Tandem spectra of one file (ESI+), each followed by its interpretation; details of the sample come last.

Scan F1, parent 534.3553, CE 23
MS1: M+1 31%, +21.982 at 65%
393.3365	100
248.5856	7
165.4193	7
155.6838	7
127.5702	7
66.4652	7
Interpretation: Best ion formula, uncertain: C27H53NO7P+. Class: Glycerophospholipids. This scan alone may not settle the call. RT 318 s.
Fragment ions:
- m/z 393.3365 C25H45O3+

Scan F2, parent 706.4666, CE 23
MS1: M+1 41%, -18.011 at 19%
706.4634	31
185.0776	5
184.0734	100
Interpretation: Composition C36H69NO10P+; not identified further. Class: Glycerophospholipids. RT 320 s.
Fragment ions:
- m/z 184.0734 C5H15NO4P+
- m/z 706.4634 C36H69NO10P+ (precursor)

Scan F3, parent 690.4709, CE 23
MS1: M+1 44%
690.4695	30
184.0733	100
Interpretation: Likely the lipid PS 30:0 (C36H70NO10P, [M+H-H2O]+). This scan alone may not settle the call. RT 320 s.
Fragment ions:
- m/z 184.0733 C5H15NO4P+
- m/z 690.4695 C36H69NO9P+ (precursor)

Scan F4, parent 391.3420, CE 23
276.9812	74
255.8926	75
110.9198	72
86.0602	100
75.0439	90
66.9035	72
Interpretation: Composition C22H47O5+; not identified further. This scan alone may not settle the call. Some main peaks are unassigned, so the spectrum may be mixed. The spectrum may be mixed. RT 320 s.

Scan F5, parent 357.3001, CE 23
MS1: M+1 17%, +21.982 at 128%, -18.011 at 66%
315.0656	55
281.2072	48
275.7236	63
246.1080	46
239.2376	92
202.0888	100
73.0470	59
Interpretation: Best ion formula, uncertain: C21H41O4+. This scan alone may not settle the call. RT 320 s.

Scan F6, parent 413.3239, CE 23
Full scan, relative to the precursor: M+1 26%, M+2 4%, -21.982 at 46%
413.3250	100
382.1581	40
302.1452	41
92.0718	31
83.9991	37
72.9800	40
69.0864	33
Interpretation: Best ion formula, uncertain: C22H46NaO5+. This ion alone may not settle the call. Some main peaks are unassigned, so the spectrum may be mixed. RT 320 s.

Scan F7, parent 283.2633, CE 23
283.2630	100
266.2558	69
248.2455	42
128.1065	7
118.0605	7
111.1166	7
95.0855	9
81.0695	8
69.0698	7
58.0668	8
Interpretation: Best ion formula, uncertain: C18H35O2+. This ion alone may not settle the call. The spectrum may be mixed. RT 320 s.

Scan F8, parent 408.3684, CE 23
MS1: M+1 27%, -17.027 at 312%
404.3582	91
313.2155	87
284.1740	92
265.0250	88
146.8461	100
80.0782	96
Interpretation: Best ion formula, uncertain: C22H50NO5+. This ion alone may not settle the call. Some main peaks are unassigned, so the spectrum may be mixed. RT 321 s.

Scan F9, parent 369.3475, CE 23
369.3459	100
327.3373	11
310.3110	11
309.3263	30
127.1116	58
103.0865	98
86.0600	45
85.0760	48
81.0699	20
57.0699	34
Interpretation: Likely formula C22H44N2O2 ([M+H]+, ion C22H45N2O2+). The spectrum may be mixed. RT 321 s.
Fragment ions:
- m/z 57.0699 C4H9+
- m/z 81.0699 C6H9+
- m/z 85.0760 C4H9N2+
- m/z 86.0600 C4H8NO+
- m/z 103.0865 C4H11N2O+
- m/z 127.1116 C8H15O+
- m/z 309.3263 C20H41N2+ (loss of C2H4O2)
- m/z 310.3110 C20H40NO+ (loss of C2H5NO)
- m/z 327.3373 C20H43N2O+ (loss of C2H2O)
- m/z 369.3459 C22H45N2O2+ (precursor)
Structure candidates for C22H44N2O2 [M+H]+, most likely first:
- CCCCCCCCCCCCCCCCCC(=O)NCCNC(C)=O (in silico) (0.19)
- not listed (0.81)

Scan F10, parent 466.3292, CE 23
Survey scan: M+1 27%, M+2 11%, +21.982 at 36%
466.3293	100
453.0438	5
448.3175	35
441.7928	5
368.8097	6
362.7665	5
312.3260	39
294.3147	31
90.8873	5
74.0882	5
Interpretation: Likely formula C23H48NO6P ([M+H]+, ion C23H49NO6P+). Class: Glycerophospholipids. RT 321 s.
Fragment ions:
- m/z 294.3147 C20H40N+
- m/z 312.3260 C20H42NO+
- m/z 448.3175 C23H47NO5P+ (loss of H2O)
- m/z 466.3293 C23H49NO6P+ (precursor)

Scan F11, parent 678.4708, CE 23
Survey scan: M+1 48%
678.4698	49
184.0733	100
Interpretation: Best ion formula, uncertain: C35H69NO9P+. This scan alone may not settle the call. RT 322 s.
Fragment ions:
- m/z 184.0733 C5H15NO4P+
- m/z 678.4698 C35H69NO9P+ (precursor)

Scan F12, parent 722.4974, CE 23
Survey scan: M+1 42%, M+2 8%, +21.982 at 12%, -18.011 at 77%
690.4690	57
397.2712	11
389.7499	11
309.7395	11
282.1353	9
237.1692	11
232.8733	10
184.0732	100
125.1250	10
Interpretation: Best ion formula, uncertain: C37H73NO10P+. This scan alone may not settle the call. RT 323 s.
Fragment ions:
- m/z 184.0732 C5H15NO4P+
- m/z 237.1692 C11H25O5+
- m/z 397.2712 C19H42O6P+
- m/z 690.4690 C36H69NO9P+ (loss of CH4O)

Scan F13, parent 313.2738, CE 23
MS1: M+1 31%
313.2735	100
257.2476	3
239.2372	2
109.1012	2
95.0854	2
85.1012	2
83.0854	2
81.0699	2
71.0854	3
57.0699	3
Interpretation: Likely the lipid MG 16:0 (C19H38O4, [M+H-H2O]+). RT 323 s.
Fragment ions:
- m/z 57.0699 C4H9+
- m/z 71.0854 C5H11+
- m/z 81.0699 C6H9+
- m/z 83.0854 C6H11+
- m/z 85.1012 C6H13+
- m/z 95.0854 C7H11+
- m/z 109.1012 C8H13+
- m/z 239.2372 C16H31O+ (loss of C3H6O2)
- m/z 257.2476 C16H33O2+ (loss of C3H4O)
- m/z 313.2735 C19H37O3+ (precursor)

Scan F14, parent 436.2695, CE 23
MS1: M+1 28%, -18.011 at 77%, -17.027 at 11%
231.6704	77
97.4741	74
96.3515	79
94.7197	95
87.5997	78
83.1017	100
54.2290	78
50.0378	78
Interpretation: Best ion formula, uncertain: C24H38NO6+. This scan alone may not settle the call. Some main peaks are unassigned, so the spectrum may be mixed. RT 324 s.

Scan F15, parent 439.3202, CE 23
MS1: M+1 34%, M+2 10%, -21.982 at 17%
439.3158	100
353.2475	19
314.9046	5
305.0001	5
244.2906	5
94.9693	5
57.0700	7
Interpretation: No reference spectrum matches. Candidate ion formulas, none certain: C29H43O3+ 0.29. RT 324 s.

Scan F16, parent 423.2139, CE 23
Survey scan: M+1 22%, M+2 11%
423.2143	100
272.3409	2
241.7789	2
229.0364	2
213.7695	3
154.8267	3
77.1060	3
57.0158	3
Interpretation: Best ion formula, uncertain: C19H36O8P+. Possibly formed in the source. RT 325 s.

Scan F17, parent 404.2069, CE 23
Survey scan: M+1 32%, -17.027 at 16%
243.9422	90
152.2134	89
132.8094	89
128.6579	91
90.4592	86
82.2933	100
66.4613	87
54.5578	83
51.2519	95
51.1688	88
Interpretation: Best ion formula, uncertain: C22H30NO6+. This scan alone may not settle the call. Some main peaks are unassigned, so the spectrum may be mixed. RT 325 s.

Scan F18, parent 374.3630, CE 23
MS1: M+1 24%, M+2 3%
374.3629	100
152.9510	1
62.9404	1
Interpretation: Best ion formula, uncertain: C22H48NO3+. This scan alone may not settle the call. RT 325 s.

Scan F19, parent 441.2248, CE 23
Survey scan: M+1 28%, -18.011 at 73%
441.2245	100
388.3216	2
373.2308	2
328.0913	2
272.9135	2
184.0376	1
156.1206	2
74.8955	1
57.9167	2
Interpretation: Best ion formula, uncertain: C24H34NaO6+. This ion alone may not settle the call. RT 325 s.

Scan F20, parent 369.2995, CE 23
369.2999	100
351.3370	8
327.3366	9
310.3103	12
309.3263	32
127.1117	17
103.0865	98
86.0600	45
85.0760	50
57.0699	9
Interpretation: Composition C22H41O4+; not identified further. This scan alone may not settle the call. Some main peaks are unassigned, so the spectrum may be mixed. The spectrum may be mixed. RT 326 s.

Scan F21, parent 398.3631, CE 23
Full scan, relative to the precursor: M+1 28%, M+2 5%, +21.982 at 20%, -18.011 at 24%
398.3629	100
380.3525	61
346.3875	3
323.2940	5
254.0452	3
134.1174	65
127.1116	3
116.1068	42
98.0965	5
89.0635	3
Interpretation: Tentatively the lipid FA 18:1 amide of diisopropanolamine (C24H47NO3, [M+H]+). RT 327 s.
Fragment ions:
- m/z 98.0965 C6H12N+
- m/z 116.1068 C6H14NO+
- m/z 127.1116 C8H15O+
- m/z 134.1174 C6H16NO2+
- m/z 323.2940 C21H39O2+ (loss of C3H9NO)
- m/z 380.3525 C24H46NO2+ (loss of H2O)
- m/z 398.3629 C24H48NO3+ (precursor)

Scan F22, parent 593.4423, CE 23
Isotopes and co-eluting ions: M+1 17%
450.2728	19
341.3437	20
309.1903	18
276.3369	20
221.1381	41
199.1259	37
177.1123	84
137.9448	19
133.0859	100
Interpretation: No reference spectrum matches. Candidate ion formulas, none certain: C35H61O7+ 0.15. RT 327 s.

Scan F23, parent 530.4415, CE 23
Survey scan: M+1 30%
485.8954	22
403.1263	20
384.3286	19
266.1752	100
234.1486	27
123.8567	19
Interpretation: Best ion formula, uncertain: C30H60NO6+. This scan alone may not settle the call. RT 328 s.
Fragment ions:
- m/z 234.1486 C14H20NO2+
- m/z 266.1752 C15H24NO3+

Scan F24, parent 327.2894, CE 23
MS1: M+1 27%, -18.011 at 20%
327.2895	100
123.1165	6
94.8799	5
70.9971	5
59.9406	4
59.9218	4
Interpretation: Composition C20H39O3+; not identified further. This scan alone may not settle the call. RT 328 s.

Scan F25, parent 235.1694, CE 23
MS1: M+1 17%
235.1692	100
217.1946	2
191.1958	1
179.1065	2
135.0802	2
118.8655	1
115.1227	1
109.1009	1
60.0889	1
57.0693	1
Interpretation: Best ion formula, uncertain: C15H23O2+. Possibly formed in the source. RT 329 s.

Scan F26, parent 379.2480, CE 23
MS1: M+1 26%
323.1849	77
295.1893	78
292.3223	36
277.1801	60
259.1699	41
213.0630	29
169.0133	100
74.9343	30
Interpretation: Best ion formula, uncertain: C22H35O5+. RT 330 s.
Fragment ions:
- m/z 169.0133 C7H5O5+
- m/z 259.1699 C17H23O2+
- m/z 277.1801 C17H25O3+
- m/z 295.1893 C17H27O4+ (loss of C5H8O)
- m/z 323.1849 C18H27O5+ (loss of C4H8)

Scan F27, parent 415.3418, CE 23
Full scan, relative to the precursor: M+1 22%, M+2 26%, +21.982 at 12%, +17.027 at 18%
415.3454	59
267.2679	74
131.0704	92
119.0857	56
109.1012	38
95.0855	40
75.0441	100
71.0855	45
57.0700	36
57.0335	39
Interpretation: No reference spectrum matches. Candidate ion formulas, none certain: C24H47O5+ 0.89. The first would be C24H46O5 as [M+H]+. Under C24H47O5+: main product ions: 267.2679 C18H35O+, 131.0704 C6H11O3+, 119.0857 C9H11+, 109.1012 C8H13+, 95.0855 C7H11+, 75.0441 C3H7O2+, 71.0855 C5H11+, 57.0700 C4H9+, 57.0335 C3H5O+. RT 330 s.

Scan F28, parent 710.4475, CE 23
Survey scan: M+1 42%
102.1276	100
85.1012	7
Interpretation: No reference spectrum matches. Candidate ion formulas, none certain: C35H66N3NaO8P+ 0.13. RT 331 s.

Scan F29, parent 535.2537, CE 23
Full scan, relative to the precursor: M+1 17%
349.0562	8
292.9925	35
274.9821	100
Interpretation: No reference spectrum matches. Candidate ion formulas, none certain: C28H39O10+ 0.85. The first would be C28H38O10 as [M+H]+. RT 332 s.

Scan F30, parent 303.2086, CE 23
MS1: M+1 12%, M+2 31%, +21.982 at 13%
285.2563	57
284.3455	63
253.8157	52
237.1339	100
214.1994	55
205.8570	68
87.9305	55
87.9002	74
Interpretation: Best ion formula, uncertain: C18H32KO+. This ion alone may not settle the call. Some main peaks are unassigned, so the spectrum may be mixed. RT 332 s.

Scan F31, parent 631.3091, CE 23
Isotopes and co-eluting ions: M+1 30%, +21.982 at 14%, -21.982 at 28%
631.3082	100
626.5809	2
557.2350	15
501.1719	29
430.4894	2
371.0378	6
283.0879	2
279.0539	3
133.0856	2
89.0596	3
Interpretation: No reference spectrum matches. No formula scored well. RT 332 s.

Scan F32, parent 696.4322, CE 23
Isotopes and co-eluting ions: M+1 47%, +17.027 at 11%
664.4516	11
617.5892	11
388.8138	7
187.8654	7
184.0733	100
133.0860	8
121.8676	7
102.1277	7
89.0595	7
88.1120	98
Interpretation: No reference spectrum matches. Candidate ion formulas, none certain: C37H62NO11+ 0.78. RT 333 s.

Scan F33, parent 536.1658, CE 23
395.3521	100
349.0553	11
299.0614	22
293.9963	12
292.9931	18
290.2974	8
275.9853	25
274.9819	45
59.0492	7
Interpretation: Reads as siloxane background ion. This scan alone may not settle the call. The spectrum may be mixed. RT 333 s.

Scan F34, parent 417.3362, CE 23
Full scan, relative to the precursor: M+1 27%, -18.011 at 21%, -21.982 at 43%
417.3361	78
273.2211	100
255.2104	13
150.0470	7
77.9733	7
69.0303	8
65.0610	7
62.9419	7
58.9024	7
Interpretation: [M+H]+ of C27H44O3; best candidate, uncertain: Tigogenin, CC1CCC2(OC1)OC1CC3C4CCC5CC(O)CCC5(C)C4CCC3(C)C1C2C. RT 334 s.
Fragment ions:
- m/z 255.2104 C19H27+
- m/z 273.2211 C19H29O+
- m/z 417.3361 C27H45O3+ (precursor)
Structure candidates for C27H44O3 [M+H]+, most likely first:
- Tigogenin, CC1CCC2(OC1)OC1CC3C4CCC5CC(O)CCC5(C)C4CCC3(C)C1C2C (0.53)
- CC1=C(CCC(C)CO)OC2CC3C4CCC5CC(O)CCC5(C)C4CCC3(C)C12 (0.10)
- CC1CCC2(OC1)OC1CC3C4CCC5CCCCC5(C)C4CC(O)C3(C)C1C2C (0.06)
- CC1CCC2(OC1)OC1CC3C4CCC5CCC(O)CC5(C)C4CCC3(C)C1C2C (0.05)
- not listed (0.26)

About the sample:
Species: Homo sapiens
Acquired on: Thermo Orbitrap Exploris 240
Material: cultured fibroblast cells
Time: 72 hours post infection
Strain: HFF-hTERT fibroblasts
Treatment: HCMV infection (TB40/E-GFP)
Project: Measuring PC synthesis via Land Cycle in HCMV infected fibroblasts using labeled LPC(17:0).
